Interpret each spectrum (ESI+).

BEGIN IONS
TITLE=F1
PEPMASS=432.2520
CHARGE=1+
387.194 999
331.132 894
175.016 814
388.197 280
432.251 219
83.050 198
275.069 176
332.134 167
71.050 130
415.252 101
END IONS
Fragments with one fitting formula: 83.050 C5H7O+. Tentative formulas, best first: C21H39NO6P+ 0.30. Observed at 1275 s.

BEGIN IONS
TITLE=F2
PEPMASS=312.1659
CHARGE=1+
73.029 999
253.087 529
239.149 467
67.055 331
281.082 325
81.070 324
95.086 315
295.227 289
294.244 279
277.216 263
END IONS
Ion formula probably C12H26NO8+. The call may need more than this one scan. (p = 0.67). Observed at 1277 s.
Peaks: 67.055 C5H7+; 73.029 C3H5O2+; 81.070 C6H9+; 95.086 C7H11+

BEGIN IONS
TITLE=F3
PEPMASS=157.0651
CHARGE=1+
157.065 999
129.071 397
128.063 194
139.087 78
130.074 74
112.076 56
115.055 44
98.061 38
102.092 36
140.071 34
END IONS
Ion formula probably C11H9O+. (p = 0.88). Observed at 1277 s.
Peaks: 115.055 C9H7+ loss of C2H2O; 128.063 C10H8+•; 129.071 C10H9+ loss of CO

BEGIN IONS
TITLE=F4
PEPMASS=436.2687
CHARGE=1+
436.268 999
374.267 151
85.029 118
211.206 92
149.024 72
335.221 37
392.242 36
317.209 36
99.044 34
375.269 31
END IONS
Ion C22H39NNaO6+, likely [M+Na]+ of C22H39NO6; structure open. This scan alone may not settle the call. (p = 0.71). Observed at 1273 s.
Peaks: 85.029 C4H5O2+; 99.044 C5H7O2+; 149.024 C8H5O3+; 211.206 C14H27O+; 335.221 C18H32NaO4+; 392.242 C20H35NNaO5+ loss of C2H4O; 436.268 C22H39NNaO6+ (precursor)

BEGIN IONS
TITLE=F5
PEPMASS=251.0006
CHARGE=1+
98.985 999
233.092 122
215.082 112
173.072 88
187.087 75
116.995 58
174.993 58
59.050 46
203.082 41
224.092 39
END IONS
Ion C6H14Cl2O4P+, likely [M+H]+ of C6H13Cl2O4P; structure open. Observed at 1270 s.

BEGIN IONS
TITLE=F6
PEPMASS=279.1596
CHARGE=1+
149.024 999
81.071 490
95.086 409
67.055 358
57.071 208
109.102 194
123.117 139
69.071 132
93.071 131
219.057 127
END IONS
Ion C16H23O4+, likely [M+H]+ of C16H22O4; structure open. (p = 0.98). Observed at 1264 s.
Peaks: 57.071 C4H9+; 67.055 C5H7+; 69.071 C5H9+; 81.071 C6H9+; 93.071 C7H9+; 95.086 C7H11+; 109.102 C8H13+; 123.117 C9H15+; 149.024 C8H5O3+
Chance of each structure for C16H22O4 [M+H]+: 30% Dibutyl phthalate, CCCCOC(=O)c1ccccc1C(=O)OCCCC; 6% Diisobutyl phthalate, CC(C)COC(=O)c1ccccc1C(=O)OCC(C)C; 64% something else

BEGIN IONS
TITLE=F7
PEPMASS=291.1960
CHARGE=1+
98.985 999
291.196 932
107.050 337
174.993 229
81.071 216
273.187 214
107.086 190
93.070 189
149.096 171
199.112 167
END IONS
Composition C18H27O3+; not identified further. (p = 1.00). Observed at 1271 s.
Peaks: 81.071 C6H9+; 93.070 C7H9+; 107.050 C7H7O+; 107.086 C8H11+; 149.096 C10H13O+; 291.196 C18H27O3+ (precursor)

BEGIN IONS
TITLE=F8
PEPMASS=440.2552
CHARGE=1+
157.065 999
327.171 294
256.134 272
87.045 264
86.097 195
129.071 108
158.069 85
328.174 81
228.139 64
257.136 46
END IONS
Ion formula probably C25H34N3O4+. (p = 0.71). Observed at 1260 s.
Peaks: 86.097 C5H12N+; 87.045 C4H7O2+; 129.071 C10H9+; 157.065 C11H9O+; 228.139 C15H18NO+; 256.134 C16H18NO2+; 327.171 C19H23N2O3+

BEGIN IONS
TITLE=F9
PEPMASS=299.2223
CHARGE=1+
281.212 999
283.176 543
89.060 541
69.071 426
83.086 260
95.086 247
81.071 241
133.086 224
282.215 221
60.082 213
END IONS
Ion C17H31O4+, likely [M+H]+ of C17H30O4; structure open. (p = 0.88). Observed at 1272 s.
Peaks: 69.071 C5H9+; 81.071 C6H9+; 83.086 C6H11+; 95.086 C7H11+; 281.212 C17H29O3+ loss of H2O

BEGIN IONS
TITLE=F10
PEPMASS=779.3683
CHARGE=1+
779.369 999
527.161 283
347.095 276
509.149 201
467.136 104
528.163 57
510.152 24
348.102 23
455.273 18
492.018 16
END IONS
Ion C34H60NaO18+, likely [M+Na]+ of C34H60O18; structure open. This ion alone may not settle the call. (p = 0.82). Observed at 1260 s.
Peaks: 509.149 C18H30NaO15+; 527.161 C18H32NaO16+; 779.369 C34H60NaO18+ (precursor)

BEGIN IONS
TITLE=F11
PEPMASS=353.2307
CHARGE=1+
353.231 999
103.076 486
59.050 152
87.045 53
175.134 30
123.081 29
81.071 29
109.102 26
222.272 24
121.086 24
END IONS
Fragments with one fitting formula: 109.102 C8H13+, 103.076 C5H11O2+, 87.045 C4H7O2+, 81.071 C6H9+. Observed at 1262 s.

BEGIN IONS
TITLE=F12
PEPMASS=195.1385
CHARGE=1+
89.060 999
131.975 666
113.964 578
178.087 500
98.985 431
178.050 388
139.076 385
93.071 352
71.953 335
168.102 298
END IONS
Ion C12H19O2+, likely [M+H]+ of C12H18O2; structure open. Observed at 1266 s.

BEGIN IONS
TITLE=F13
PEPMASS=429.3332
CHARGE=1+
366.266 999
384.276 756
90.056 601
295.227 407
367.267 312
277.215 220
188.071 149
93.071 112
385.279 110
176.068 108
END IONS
Losses from the precursor: C2H7N to 384.276. Tentative formulas, best first: C23H45N2O5+ 0.59. If right, neutral C23H44N2O5, [M+H]+. Assuming C23H45N2O5+: assigned ions: 384.276 C21H38NO5+, 366.266 C21H36NO4+, 188.071 C11H10NO2+, 93.071 C7H9+, 90.056 C3H8NO2+. Observed at 1278 s.

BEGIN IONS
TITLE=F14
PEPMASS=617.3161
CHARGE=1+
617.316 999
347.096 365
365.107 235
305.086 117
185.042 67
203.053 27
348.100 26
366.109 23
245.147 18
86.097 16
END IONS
Ion C28H50NaO13+, likely [M+Na]+ of C28H50O13; structure open. (p = 0.81). Observed at 1278 s.
Peaks: 185.042 C6H10NaO5+; 203.053 C6H12NaO6+; 305.086 C10H18NaO9+; 347.096 C12H20NaO10+; 365.107 C12H22NaO11+; 617.316 C28H50NaO13+ (precursor)

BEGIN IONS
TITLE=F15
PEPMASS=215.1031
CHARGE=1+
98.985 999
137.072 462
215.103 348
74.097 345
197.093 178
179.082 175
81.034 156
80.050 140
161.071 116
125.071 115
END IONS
Ion C9H15N2O4+, likely [M+H]+ of C9H14N2O4; structure open. Likely class: Diazines. (p = 0.98). Observed at 1263 s.
Peaks: 74.097 C4H12N+; 80.050 C5H6N+; 81.034 C5H5O+; 125.071 C6H9N2O+ loss of C3H6O3; 137.072 C7H9N2O+ loss of C2H6O3; 161.071 C9H9N2O+ loss of 3 H2O; 179.082 C9H11N2O2+ loss of 2 H2O; 197.093 C9H13N2O3+ loss of H2O; 215.103 C9H15N2O4+ (precursor)
Chance of each structure for C9H14N2O4 [M+H]+: 5% 1-(5-methylpyrazin-2-yl)butane-1,2,3,4-tetrol, Cc1cnc(C(O)C(O)C(O)CO)cn1; 5% 1-(6-methylpyrazin-2-yl)butane-1,2,3,4-tetrol, Cc1cncc(C(O)C(O)C(O)CO)n1; 90% something else

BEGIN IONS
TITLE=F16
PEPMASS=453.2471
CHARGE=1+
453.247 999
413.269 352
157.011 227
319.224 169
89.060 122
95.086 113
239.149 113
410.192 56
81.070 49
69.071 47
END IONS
Fragments with one fitting formula: 95.086 C7H11+, 89.060 C4H9O2+, 81.070 C6H9+, 69.071 C5H9+. Observed at 1273 s.

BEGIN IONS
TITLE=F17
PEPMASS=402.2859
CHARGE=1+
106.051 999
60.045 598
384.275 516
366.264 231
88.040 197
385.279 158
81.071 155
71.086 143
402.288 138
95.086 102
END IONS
Ion C21H40NO6+, likely [M+H]+ of C21H39NO6; structure open. (p = 0.72). Observed at 1268 s.
Peaks: 60.045 C2H6NO+; 71.086 C5H11+; 81.071 C6H9+; 88.040 C3H6NO2+; 95.086 C7H11+; 106.051 C3H8NO3+; 402.288 C21H40NO6+ (precursor)

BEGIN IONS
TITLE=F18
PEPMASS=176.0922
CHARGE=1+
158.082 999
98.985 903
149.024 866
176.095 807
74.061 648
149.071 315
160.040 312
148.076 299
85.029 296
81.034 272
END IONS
Losses from the precursor: H2O to 158.082, C3H9NO2 to 85.029. Fragments with one fitting formula: 158.082 C7H12NO3+, 85.029 C4H5O2+, 74.061 C3H8NO+. Observed at 1265 s.

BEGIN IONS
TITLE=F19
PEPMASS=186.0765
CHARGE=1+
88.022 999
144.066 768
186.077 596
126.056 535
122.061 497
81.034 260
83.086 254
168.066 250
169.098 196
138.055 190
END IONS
Composition C8H12NO4+; not identified further. (p = 1.00). Observed at 1261 s.
Peaks: 81.034 C5H5O+; 83.086 C6H11+; 122.061 C7H8NO+ loss of CH2O2 + H2O; 126.056 C6H8NO2+ loss of C2H4O2; 138.055 C7H8NO2+ loss of CH4O2; 144.066 C6H10NO3+ loss of C2H2O; 168.066 C8H10NO3+ loss of H2O; 186.077 C8H12NO4+ (precursor)
Chance of each structure: 22% N-Acetyl-D-Mannosamine, CC(=O)NC(C=O)C(O)C(O)C(O)CO as [M+H-2H2O]+; 6% 2-Acetamidoglucal, CC(=O)NC1=COC(CO)C(O)C1O as [M+H-H2O]+; 4% CC(=O)NC1C2OCC(O2)C(O)C1O as [M+H-H2O]+; 68% something else

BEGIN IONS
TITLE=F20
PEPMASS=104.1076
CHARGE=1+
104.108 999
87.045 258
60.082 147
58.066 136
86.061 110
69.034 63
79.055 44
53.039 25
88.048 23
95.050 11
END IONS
Composition C5H14NO+; not identified further. Observed at 1273 s.

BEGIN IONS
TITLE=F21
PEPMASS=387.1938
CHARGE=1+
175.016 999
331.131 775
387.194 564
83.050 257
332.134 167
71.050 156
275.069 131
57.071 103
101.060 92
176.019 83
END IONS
Ion formula probably C21H27N2O5+. Observed at 1274 s.

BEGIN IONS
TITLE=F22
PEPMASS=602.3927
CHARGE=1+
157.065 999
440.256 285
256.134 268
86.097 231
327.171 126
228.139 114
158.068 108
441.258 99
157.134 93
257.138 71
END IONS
Fragments with one fitting formula: 157.065 C11H9O+, 86.097 C5H12N+. Observed at 1260 s.

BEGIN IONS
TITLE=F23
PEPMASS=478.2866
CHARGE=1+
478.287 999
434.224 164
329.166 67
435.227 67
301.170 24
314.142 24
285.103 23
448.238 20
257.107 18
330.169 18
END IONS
Ion C32H36N3O+, likely [M+H]+ of C32H35N3O; structure open. (p = 0.75). Observed at 1273 s.
Peaks: 285.103 C19H13N2O+; 314.142 C21H18N2O+•; 329.166 C22H21N2O+; 434.224 C29H28N3O+ loss of C3H8; 478.287 C32H36N3O+ (precursor)

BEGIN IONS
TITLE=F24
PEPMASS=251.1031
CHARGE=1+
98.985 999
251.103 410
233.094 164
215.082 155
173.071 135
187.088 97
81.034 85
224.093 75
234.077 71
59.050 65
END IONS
Ion formula probably C12H15N2O4+. Some main peaks are unassigned, so the spectrum may be mixed. Observed at 1268 s.

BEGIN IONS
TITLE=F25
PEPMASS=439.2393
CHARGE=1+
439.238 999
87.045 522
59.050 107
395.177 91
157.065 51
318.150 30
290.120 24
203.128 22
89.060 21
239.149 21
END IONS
Ion formula probably C29H31N2O2+. (p = 0.69). Observed at 1268 s.
Peaks: 59.050 C3H7O+; 87.045 C4H7O2+; 157.065 C11H9O+; 290.120 C19H16NO2+; 318.150 C21H20NO2+; 395.177 C26H23N2O2+ loss of C3H8; 439.238 C29H31N2O2+ (precursor)

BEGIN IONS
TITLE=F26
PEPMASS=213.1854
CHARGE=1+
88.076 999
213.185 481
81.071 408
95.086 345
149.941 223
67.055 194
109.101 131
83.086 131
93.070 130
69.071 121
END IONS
Fragments with one fitting formula: 109.101 C8H13+, 95.086 C7H11+, 83.086 C6H11+, 81.071 C6H9+, 69.071 C5H9+. Observed at 1276 s.

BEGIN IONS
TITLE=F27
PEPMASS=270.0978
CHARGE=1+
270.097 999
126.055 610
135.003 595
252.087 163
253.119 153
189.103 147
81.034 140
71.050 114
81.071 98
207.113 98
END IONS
Ion formula probably C12H16NO6+. The call may need more than this one scan. (p = 0.73). Observed at 1274 s.
Peaks: 71.050 C4H7O+; 81.034 C5H5O+; 81.071 C6H9+; 126.055 C6H8NO2+; 252.087 C12H14NO5+ loss of H2O; 270.097 C12H16NO6+ (precursor)

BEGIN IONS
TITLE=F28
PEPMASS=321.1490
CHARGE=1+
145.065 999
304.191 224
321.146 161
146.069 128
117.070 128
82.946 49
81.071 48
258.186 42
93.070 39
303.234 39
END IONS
Tentative formulas, best first: C21H21O3+ 0.76. Assuming C21H21O3+: assigned ions: 145.065 C10H9O+, 117.070 C9H9+, 81.071 C6H9+. Observed at 1268 s.

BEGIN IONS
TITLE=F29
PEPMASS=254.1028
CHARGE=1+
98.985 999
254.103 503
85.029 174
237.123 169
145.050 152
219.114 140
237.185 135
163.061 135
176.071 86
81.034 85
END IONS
Composition C12H16NO5+; not identified further. This ion alone may not settle the call. Some main peaks are unassigned, so the spectrum may be mixed. Observed at 1264 s.

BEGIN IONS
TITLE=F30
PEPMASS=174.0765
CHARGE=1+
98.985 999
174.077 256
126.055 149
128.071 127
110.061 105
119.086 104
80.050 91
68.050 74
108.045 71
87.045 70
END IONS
Ion formula probably C7H12NO4+. Observed at 1267 s.

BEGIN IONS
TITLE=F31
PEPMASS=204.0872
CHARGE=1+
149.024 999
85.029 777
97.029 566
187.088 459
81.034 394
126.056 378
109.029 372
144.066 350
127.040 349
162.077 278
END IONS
Composition C8H14NO5+; not identified further. (p = 0.99). Observed at 1271 s.
Peaks: 81.034 C5H5O+; 85.029 C4H5O2+; 97.029 C5H5O2+; 109.029 C6H5O2+ loss of C2H9NO3; 126.056 C6H8NO2+ loss of C2H6O3; 127.040 C6H7O3+ loss of C2H7NO2; 144.066 C6H10NO3+ loss of C2H4O2; 162.077 C6H12NO4+ loss of C2H2O

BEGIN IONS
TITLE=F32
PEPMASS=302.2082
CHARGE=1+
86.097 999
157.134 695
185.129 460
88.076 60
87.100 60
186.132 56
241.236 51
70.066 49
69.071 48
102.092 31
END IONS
Tentatively Ala-Ile-Val, CCC(C)C(NC(=O)C(C)N)C(=O)NC(C(=O)O)C(C)C or a related isomer (C14H27N3O4, [M+H]+). (p = 0.57). Observed at 1278 s.
Peaks: 69.071 C5H9+; 70.066 C4H8N+; 86.097 C5H12N+; 88.076 C4H10NO+; 157.134 C8H17N2O+; 185.129 C9H17N2O2+
Chance of each structure for C14H27N3O4 [M+H]+: 57% Ala-Ile-Val, CCC(C)C(NC(=O)C(C)N)C(=O)NC(C(=O)O)C(C)C; 6% Ala-Leu-Val, CC(C)CC(NC(=O)C(C)N)C(=O)NC(C(=O)O)C(C)C; 37% something else

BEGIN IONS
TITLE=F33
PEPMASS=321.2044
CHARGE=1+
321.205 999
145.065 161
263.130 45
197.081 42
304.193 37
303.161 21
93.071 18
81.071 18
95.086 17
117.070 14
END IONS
Ion formula probably C17H30NaO4+. (p = 0.53). Observed at 1270 s.
Peaks: 81.071 C6H9+; 93.071 C7H9+; 95.086 C7H11+; 117.070 C9H9+; 145.065 C10H9O+; 321.205 C17H30NaO4+ (precursor)

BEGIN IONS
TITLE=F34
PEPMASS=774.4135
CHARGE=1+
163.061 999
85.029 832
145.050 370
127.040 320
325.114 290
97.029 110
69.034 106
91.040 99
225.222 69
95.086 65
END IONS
Ion C34H64NO18+, likely [M+NH4]+ of C34H60O18; structure open. (p = 0.88). Observed at 1260 s.
Peaks: 69.034 C4H5O+; 85.029 C4H5O2+; 91.040 C3H7O3+; 95.086 C7H11+; 97.029 C5H5O2+; 127.040 C6H7O3+; 145.050 C6H9O4+; 163.061 C6H11O5+; 225.222 C15H29O+; 325.114 C12H21O10+

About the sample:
Organism or sample type: Cyrtopodium glutiniferum
Mass spectrometer: Q Exactive Plus
Preparation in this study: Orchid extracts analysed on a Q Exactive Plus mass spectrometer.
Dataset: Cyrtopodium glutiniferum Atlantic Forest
